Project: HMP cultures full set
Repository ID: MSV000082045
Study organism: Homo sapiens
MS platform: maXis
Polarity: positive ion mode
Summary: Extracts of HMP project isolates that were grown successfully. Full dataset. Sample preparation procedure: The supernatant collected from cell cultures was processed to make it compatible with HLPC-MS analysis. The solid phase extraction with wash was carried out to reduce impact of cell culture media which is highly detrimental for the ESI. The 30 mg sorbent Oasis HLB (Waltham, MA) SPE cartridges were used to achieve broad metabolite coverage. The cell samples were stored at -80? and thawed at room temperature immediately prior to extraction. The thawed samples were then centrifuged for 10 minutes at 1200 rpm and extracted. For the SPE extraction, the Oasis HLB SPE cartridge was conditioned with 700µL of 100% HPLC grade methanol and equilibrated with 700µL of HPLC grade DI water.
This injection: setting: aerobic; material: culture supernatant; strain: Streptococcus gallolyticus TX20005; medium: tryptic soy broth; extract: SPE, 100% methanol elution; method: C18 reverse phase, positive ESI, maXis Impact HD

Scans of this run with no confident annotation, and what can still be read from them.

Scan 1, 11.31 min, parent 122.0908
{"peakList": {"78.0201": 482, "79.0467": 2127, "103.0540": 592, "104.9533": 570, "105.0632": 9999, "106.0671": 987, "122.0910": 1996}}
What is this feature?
Precursor loses NH3 to 105.0632.

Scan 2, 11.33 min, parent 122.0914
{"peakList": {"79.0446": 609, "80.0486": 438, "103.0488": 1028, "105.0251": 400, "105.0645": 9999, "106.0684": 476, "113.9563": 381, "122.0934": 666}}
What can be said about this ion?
Precursor loses NH3 to 105.0645.

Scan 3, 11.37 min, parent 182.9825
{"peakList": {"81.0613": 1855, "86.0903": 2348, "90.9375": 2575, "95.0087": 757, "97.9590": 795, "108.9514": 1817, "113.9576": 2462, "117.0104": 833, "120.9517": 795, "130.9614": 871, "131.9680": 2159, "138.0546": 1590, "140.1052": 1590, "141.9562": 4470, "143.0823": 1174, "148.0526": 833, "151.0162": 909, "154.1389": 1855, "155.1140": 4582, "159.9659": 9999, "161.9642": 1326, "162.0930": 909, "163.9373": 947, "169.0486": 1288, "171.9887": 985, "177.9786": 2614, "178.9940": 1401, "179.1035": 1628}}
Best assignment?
Reads as inorganic or metal-containing ion. A better scan would help confirm this. Estimated probability 0.78.

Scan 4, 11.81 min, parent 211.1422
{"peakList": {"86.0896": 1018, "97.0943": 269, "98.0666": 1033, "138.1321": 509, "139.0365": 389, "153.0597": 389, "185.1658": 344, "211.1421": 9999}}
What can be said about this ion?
Best ion formula, uncertain: C11H19N2O2+. A better scan would help confirm this.

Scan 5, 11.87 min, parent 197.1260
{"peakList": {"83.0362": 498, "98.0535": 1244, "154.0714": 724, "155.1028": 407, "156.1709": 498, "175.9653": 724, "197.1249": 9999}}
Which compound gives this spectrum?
Best ion formula, uncertain: C8H18N2NaO2+. A better scan would help confirm this.

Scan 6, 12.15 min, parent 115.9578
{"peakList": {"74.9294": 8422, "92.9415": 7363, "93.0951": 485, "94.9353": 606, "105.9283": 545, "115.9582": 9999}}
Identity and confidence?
Reads as inorganic or metal-containing ion. A better scan would help confirm this. Estimated probability 0.78.

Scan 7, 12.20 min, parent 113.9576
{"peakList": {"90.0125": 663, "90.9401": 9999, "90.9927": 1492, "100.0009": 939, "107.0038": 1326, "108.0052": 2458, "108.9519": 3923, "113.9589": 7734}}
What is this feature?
Reads as inorganic or metal-containing ion. A better scan would help confirm this. Estimated probability 0.67.

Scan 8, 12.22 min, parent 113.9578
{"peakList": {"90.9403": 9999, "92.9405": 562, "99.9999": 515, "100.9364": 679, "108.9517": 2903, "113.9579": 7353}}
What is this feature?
Reads as inorganic or metal-containing ion. Estimated probability 0.80.
